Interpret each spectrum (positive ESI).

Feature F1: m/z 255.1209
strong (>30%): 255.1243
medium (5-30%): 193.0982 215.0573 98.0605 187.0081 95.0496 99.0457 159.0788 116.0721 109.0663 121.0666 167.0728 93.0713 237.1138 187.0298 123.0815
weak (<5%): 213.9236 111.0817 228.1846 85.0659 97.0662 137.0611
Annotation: By mass alone: 98.0605 C5H8NO+. Observed at 0.8 min.

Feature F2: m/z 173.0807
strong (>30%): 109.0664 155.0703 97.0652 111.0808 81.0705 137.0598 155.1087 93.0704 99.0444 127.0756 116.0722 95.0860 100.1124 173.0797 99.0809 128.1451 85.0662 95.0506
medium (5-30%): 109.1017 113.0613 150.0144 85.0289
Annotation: C8H13O4+; most likely C8H12O4 as [M+H]+. No structure assigned. Observed at 0.9 min.

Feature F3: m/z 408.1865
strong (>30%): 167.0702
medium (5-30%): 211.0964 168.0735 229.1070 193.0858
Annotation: [M+NH4]+ of C17H26O10; a weak lead is COc1cc(CC(O)CO)cc(OC)c1OC1OC(CO)C(O)C(O)C1O or something close to it. Estimated probability 0.53. Observed at 0.9 min.
Candidates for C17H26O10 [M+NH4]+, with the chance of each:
- COc1cc(CC(O)CO)cc(OC)c1OC1OC(CO)C(O)C(O)C1O, p=0.53
- Todatriol glucoside, COc1cc(CC(O)COC2OC(CO)C(O)C(O)C2O)cc(O)c1OC, p=0.10
- COc1cc(CC(O)COC2OC(CO)C(O)C(O)C2O)cc(OC)c1O, p=0.06
- not listed, p=0.31
Peak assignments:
- 167.0702 C9H11O3+
- 193.0858 C11H13O3+
- 211.0964 C11H15O4+ (C6H15NO6 lost)
- 229.1070 C11H17O5+ (C6H13NO5 lost)

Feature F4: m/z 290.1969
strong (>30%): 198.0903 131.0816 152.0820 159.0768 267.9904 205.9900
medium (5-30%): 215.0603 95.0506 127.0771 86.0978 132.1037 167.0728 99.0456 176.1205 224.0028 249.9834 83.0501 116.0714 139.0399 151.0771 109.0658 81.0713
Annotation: By mass alone: 152.0820 C7H10N3O+. Observed at 0.9 min.

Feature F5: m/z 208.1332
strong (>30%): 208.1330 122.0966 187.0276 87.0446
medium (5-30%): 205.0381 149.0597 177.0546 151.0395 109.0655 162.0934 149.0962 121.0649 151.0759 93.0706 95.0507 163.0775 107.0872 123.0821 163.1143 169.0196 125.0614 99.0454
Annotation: Composition C12H18NO2+; not identified further. A better scan would help confirm this. Estimated probability 0.97. Observed at 0.9 min.
Peak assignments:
- 87.0446 C4H7O2+ (C8H11N lost)
- 93.0706 C7H9+ (C5H9NO2 lost)
- 109.0655 C7H9O+ (C5H9NO lost)
- 121.0649 C8H9O+ (C4H9NO lost)
- 122.0966 C8H12N+ (C4H6O2 lost)
- 149.0597 C9H9O2+ (C3H9N lost)
- 149.0962 C10H13O+ (C2H5NO lost)
- 151.0759 C9H11O2+ (C3H7N lost)
- 208.1330 C12H18NO2+ precursor

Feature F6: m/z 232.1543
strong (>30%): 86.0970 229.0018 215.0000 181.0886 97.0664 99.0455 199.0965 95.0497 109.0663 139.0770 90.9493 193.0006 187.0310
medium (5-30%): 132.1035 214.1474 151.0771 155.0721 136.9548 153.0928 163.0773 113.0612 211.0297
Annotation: Composition C11H22NO4+; not identified further. Some main peaks are unassigned, so the spectrum may be mixed. Observed at 0.9 min.

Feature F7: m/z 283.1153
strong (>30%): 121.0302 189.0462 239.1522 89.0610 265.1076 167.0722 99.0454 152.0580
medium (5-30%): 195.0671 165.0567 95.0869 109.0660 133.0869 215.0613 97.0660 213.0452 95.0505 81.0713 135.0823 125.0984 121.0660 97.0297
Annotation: Unknown. Observed at 0.9 min.

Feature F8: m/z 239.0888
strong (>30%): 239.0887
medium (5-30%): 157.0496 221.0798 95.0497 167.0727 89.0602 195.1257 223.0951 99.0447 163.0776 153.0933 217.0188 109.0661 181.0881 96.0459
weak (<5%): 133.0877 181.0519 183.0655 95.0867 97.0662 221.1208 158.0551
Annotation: C10H16NaO5+; most likely C10H16O5 as [M+Na]+. No structure assigned. Observed at 0.9 min.

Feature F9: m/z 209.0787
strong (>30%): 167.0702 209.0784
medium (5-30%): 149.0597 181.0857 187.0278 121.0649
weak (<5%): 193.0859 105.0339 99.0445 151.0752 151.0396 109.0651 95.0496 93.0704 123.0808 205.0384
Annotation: Ion formula probably C9H14NaO4+. A better scan would help confirm this. Estimated probability 0.71. Observed at 0.9 min.
Peak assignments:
- 105.0339 C7H5O+ (C2H9NaO3 lost)
- 121.0649 C8H9O+ (CH5NaO3 lost)
- 149.0597 C9H9O2+ (H5NaO2 lost)
- 167.0702 C9H11O3+ (H3NaO lost)
- 209.0784 C9H14NaO4+ precursor

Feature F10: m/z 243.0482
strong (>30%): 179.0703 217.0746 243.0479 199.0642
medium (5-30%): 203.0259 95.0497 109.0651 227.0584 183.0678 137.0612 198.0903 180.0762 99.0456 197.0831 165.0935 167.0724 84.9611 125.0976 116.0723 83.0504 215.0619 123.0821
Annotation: Unassigned. Observed at 0.9 min.

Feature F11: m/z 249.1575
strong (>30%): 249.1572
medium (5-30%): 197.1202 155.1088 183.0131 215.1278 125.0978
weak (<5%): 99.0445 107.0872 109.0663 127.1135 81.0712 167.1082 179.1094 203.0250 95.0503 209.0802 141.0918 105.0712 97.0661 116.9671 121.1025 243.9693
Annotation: Composition C12H22N2NaO2+; not identified further. A better scan would help confirm this. Observed at 0.9 min.

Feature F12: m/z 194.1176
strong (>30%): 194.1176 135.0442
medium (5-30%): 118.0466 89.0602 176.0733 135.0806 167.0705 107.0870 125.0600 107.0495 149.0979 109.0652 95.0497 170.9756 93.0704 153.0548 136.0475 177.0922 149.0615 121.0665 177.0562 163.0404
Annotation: Composition C11H16NO2+; not identified further. Observed at 0.9 min.

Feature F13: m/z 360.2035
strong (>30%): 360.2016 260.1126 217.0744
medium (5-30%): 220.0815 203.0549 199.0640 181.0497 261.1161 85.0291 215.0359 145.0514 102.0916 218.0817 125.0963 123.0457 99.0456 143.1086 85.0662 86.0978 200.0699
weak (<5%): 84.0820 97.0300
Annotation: By mass alone: 102.0916 C5H12NO+, 85.0291 C4H5O2+. Observed at 1.0 min.

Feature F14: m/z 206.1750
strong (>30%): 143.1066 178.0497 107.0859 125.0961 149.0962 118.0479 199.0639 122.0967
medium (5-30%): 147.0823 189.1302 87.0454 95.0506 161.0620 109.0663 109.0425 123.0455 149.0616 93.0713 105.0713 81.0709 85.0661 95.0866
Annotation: Ion formula probably C10H24NO3+. Observed at 1.0 min.

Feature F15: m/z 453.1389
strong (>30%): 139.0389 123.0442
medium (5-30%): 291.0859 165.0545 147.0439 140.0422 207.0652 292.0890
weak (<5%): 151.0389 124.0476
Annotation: [M+H]+ of C21H24O11; a weak lead is Catechin 7-O-glucopyranoside, OCC1OC(Oc2cc(O)c3c(c2)OC(c2ccc(O)c(O)c2)C(O)C3)C(O)C(O)C1O or something close to it. Likely class: Flavonoids. Estimated probability 0.50. Observed at 1.0 min.
Candidates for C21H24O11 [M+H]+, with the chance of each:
- Catechin 7-O-glucopyranoside, OCC1OC(Oc2cc(O)c3c(c2)OC(c2ccc(O)c(O)c2)C(O)C3)C(O)C(O)C1O, p=0.50
- Catechin-5-O-glucoside, OCC1OC(Oc2cc(O)cc3c2CC(O)C(c2ccc(O)c(O)c2)O3)C(O)C(O)C1O, p=0.17
- Catechin 4'-O-glucopyranoside, OCC1OC(Oc2ccc(C3Oc4cc(O)cc(O)c4CC3O)cc2O)C(O)C(O)C1O, p=0.07
- Catechin 3'-glucoside, OCC1OC(Oc2cc(C3Oc4cc(O)cc(O)c4CC3O)ccc2O)C(O)C(O)C1O, p=0.05
- not listed, p=0.21
Peak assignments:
- 123.0442 C7H7O2+
- 139.0389 C7H7O3+
- 147.0439 C9H7O2+
- 165.0545 C9H9O3+
- 207.0652 C11H11O4+
- 291.0859 C15H15O6+ (C6H10O5 lost)

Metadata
Listed for the study as a whole: Homo sapiens, environmental samples
Instrument: Orbitrap (Q-Exactive)
Preparation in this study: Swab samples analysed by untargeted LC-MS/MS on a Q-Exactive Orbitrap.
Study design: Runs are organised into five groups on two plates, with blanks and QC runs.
Sample metadata: material: swab
Accession: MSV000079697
